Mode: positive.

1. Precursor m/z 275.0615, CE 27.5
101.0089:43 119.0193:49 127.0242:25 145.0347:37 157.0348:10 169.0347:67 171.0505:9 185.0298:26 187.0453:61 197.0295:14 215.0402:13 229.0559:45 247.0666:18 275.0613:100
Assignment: Mass differences fit CO to 247.0666, CH2O2 to 229.0559, C2H4O2 to 215.0402.

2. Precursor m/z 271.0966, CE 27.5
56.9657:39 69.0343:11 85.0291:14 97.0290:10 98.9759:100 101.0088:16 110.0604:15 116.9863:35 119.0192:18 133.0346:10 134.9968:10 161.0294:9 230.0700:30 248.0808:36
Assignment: Probably not a sample metabolite as such: calcium adduct ion, CaC10H19N2O4+.

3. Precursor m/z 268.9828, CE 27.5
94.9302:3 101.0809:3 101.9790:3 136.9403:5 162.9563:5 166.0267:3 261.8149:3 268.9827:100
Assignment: Reads as inorganic or metal-containing ion.

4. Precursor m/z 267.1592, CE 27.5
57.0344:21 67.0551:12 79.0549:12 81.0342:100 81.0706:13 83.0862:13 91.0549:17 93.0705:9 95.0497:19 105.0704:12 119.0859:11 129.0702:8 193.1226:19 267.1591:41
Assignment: C15H23O4+; most likely C15H22O4 as [M+H]+. No structure assigned.
Possible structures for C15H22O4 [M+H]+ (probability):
  0.14 O=C(CCCCCCCc1ccco1)OCC1CO1 (in silico)
  0.86 none of these
Annotated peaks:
  267.1591 precursor
  193.1226 C12H17O2+
  129.0702 C10H9+
  119.0859 C9H11+
  105.0704 C8H9+
  95.0497 C6H7O+
  93.0705 C7H9+
  91.0549 C7H7+
  83.0862 C6H11+
  81.0706 C6H9+
  81.0342 C5H5O+
  79.0549 C6H7+
  67.0551 C5H7+
  57.0344 C3H5O+

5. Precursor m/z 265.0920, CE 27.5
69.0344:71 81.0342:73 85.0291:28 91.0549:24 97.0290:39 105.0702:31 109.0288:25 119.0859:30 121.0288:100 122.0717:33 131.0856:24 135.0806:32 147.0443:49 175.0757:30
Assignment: Mass differences fit C6H12O6 to 85.0291. Fragments with one fitting formula: 122.0717 C6H8N3+, 97.0290 C5H5O2+, 91.0549 C7H7+, 85.0291 C4H5O2+. Commonly read as 91.0549 (benzyl or tropylium), though other structures fit.

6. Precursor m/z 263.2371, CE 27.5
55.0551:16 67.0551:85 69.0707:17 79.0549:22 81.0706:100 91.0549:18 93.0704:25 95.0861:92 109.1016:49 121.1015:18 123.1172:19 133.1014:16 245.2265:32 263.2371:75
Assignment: The ion is C18H31O+.
Annotated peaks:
  263.2371 precursor
  245.2265 C18H29+
  133.1014 C10H13+
  123.1172 C9H15+
  121.1015 C9H13+
  109.1016 C8H13+
  95.0861 C7H11+
  93.0704 C7H9+
  91.0549 C7H7+
  81.0706 C6H9+
  79.0549 C6H7+
  69.0707 C5H9+
  67.0551 C5H7+
  55.0551 C4H7+

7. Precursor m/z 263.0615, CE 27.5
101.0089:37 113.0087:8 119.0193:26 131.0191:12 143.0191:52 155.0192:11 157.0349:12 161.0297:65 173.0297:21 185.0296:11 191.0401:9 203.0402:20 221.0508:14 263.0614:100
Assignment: Mass differences fit C2H2O to 221.0508, C2H4O2 to 203.0402, C5H8O4 to 131.0191, C6H10O5 to 101.0089.

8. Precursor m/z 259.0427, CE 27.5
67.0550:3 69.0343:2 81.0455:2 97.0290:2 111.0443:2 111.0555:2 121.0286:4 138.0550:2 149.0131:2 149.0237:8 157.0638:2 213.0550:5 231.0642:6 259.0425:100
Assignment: Fragments with one fitting formula: 138.0550 C7H8NO2+, 111.0555 C5H7N2O+, 97.0290 C5H5O2+.

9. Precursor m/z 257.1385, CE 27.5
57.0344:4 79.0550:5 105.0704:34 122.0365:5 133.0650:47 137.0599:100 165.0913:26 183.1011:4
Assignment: [M+H]+ of C13H20O5; best candidate, uncertain: 2-[4-(3-Hydroxypropyl)-2-methoxyphenoxy]-1,3-propanediol, COc1cc(CCCO)ccc1OC(CO)CO. Likely class: Phenol ethers.
Possible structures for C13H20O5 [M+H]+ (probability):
  0.64 2-[4-(3-Hydroxypropyl)-2-methoxyphenoxy]-1,3-propanediol, COc1cc(CCCO)ccc1OC(CO)CO
  0.36 none of these
Annotated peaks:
  183.1011 C10H15O3+
  165.0913 C10H13O2+
  137.0599 C8H9O2+
  133.0650 C9H9O+
  105.0704 C8H9+
  79.0550 C6H7+
  57.0344 C3H5O+

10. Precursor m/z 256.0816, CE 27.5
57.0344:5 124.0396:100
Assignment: Likely ribosylnicotinic acid, O=C([O-])c1ccc[n+](C2OC(CO)C(O)C2O)c1 (C11H14NO6, [M]+). Likely class: Organooxygen compounds.
Possible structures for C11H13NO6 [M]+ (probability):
  0.83 ribosylnicotinic acid, O=C([O-])c1ccc[n+](C2OC(CO)C(O)C2O)c1
  0.17 none of these
Annotated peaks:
  124.0396 C6H6NO2+ (piece *[n+]1cccc(C(=O)[O-])c1)
  57.0344 C3H5O+

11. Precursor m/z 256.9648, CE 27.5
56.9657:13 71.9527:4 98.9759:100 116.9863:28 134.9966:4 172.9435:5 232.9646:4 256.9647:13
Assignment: Reads as inorganic or metal-containing ion.

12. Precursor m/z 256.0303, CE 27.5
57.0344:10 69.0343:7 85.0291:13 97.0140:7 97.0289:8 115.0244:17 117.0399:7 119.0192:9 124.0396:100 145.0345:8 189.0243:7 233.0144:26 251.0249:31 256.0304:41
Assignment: Unassigned.

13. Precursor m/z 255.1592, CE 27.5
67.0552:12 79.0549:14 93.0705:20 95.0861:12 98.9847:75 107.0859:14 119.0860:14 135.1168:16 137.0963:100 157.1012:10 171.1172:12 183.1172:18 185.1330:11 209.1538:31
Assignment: C14H23O4+; most likely C14H22O4 as [M+H]+. No structure assigned.
Annotated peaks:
  209.1538 C13H21O2+
  183.1172 C14H15+
  171.1172 C13H15+
  157.1012 C12H13+
  137.0963 C9H13O+
  135.1168 C10H15+
  119.0860 C9H11+
  107.0859 C8H11+
  95.0861 C7H11+
  93.0705 C7H9+
  79.0549 C6H7+
  67.0552 C5H7+

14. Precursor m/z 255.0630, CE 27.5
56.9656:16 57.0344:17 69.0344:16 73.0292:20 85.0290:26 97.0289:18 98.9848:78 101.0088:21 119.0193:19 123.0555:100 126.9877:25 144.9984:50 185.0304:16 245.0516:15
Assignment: Fragments with one fitting formula: 123.0555 C6H7N2O+, 97.0289 C5H5O2+, 85.0290 C4H5O2+.

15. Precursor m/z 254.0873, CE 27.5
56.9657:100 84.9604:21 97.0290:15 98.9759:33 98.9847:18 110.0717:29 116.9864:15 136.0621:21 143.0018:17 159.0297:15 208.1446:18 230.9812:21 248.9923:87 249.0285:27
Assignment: Ion formula probably C8H16NO8+. The call may need more than this one scan. Much of the strong signal is not assigned to this ion.

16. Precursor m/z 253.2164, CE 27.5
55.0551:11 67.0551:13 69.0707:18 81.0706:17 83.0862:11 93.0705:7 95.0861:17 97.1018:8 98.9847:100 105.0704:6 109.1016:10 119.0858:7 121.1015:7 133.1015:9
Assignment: The ion is C16H29O2+. Much of the strong signal is not assigned to this ion.

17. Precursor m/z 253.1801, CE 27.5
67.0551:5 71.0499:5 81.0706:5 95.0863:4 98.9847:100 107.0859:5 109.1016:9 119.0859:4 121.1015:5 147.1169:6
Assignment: The ion is C15H25O3+. Much of the strong signal is not assigned to this ion.

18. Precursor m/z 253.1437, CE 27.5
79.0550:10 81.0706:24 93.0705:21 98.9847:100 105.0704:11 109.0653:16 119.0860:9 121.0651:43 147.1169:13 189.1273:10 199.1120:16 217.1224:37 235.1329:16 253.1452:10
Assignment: The ion is C14H21O4+.
Annotated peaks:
  253.1452 precursor
  235.1329 C14H19O3+
  217.1224 C14H17O2+
  199.1120 C14H15O+
  189.1273 C13H17O+
  147.1169 C11H15+
  121.0651 C8H9O+
  119.0860 C9H11+
  109.0653 C7H9O+
  105.0704 C8H9+
  93.0705 C7H9+
  81.0706 C6H9+
  79.0550 C6H7+

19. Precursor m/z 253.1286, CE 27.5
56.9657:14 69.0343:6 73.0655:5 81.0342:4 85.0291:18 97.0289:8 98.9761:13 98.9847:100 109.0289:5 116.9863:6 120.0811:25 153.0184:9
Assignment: Fragments with one fitting formula: 120.0811 C8H10N+. Commonly read as 120.0811 (phenylalanine immonium), though other structures fit.

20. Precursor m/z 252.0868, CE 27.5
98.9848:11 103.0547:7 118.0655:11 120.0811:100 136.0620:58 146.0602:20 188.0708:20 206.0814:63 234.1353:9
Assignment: Likely n-carboxyacetyl-d-phenylalanine, O=C(O)CC(=O)NC(Cc1ccccc1)C(=O)O (C12H13NO5, [M+H]+).
Possible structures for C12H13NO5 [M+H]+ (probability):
  0.73 n-carboxyacetyl-d-phenylalanine, O=C(O)CC(=O)NC(Cc1ccccc1)C(=O)O
  0.27 none of these
Annotated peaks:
  206.0814 C11H12NO3+
  188.0708 C11H10NO2+
  146.0602 C9H8NO+
  120.0811 C8H10N+ phenylalanine immonium
  118.0655 C8H8N+
  103.0547 C8H7+

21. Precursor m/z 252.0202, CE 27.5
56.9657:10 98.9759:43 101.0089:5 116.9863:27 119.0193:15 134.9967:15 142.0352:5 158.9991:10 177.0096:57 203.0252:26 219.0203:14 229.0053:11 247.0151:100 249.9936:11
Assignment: Reads as metal adduct ion.

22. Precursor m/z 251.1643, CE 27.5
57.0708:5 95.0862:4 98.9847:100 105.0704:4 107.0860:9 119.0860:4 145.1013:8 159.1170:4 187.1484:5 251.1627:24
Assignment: The ion is C15H23O3+. Much of the strong signal is not assigned to this ion.

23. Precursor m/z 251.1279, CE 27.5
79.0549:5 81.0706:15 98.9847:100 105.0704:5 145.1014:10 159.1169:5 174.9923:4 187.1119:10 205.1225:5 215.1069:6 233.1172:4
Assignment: The ion is C14H19O4+. Much of the strong signal is not assigned to this ion.

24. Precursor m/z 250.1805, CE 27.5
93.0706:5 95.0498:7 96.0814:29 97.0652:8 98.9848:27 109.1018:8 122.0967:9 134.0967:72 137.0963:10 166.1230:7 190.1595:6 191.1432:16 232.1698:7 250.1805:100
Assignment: C15H24NO2+; most likely C15H23NO2 as [M+H]+. No structure assigned.
Annotated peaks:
  250.1805 precursor
  232.1698 C15H22NO+
  191.1432 C13H19O+
  190.1595 C13H20N+
  166.1230 C10H16NO+
  137.0963 C9H13O+
  134.0967 C9H12N+
  122.0967 C8H12N+
  109.1018 C8H13+
  97.0652 C6H9O+
  96.0814 C6H10N+
  95.0498 C6H7O+
  93.0706 C7H9+

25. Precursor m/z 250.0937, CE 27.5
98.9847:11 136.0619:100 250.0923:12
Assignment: Ion formula probably C10H12N5O3+.
Possible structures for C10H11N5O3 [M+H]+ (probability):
  0.20 Nc1ncnc2c1ncn2C1OC(CO)C2OC21
  0.06 2-(6-aminopurin-9-yl)-5-methylideneoxolane-3,4-diol, C=C1OC(n2cnc3c(N)ncnc32)C(O)C1O
  0.04 3-(6-aminopurin-9-yl)-2-oxabicyclo[3.1.0]hexane-5,6-diol, Nc1ncnc2c1ncn2C1CC2(O)C(O)C2O1
  0.70 none of these
Annotated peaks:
  250.0923 precursor
  136.0619 C5H6N5+

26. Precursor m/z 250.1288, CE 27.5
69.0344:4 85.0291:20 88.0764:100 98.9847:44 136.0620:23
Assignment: C10H20NO6+; most likely C10H19NO6 as [M+H]+. No structure assigned.
Annotated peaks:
  88.0764 C4H10NO+
  85.0291 C4H5O2+
  69.0344 C4H5O+

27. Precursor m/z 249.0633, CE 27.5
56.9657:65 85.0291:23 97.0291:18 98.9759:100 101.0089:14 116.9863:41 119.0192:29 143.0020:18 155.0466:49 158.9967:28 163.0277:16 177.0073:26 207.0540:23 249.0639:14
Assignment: Probably not a sample metabolite as such: calcium adduct ion, CaC6H18O6Na+.

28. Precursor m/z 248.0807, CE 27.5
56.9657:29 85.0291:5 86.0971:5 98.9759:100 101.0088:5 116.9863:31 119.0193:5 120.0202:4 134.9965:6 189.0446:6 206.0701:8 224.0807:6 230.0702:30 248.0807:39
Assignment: Probably not a sample metabolite as such: calcium adduct ion, CaC8H18NO5+.

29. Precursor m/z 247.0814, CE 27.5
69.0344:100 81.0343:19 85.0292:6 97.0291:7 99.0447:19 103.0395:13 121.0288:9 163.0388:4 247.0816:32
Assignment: Fragments with one fitting formula: 103.0395 C4H7O3+, 99.0447 C5H7O2+, 97.0291 C5H5O2+.

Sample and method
Species named by the depositors: Rosa multiflora
MS platform: Q Exactive
Dataset: Reference metabolome of Rosa multiflora, several tissues, redundant spectra removed
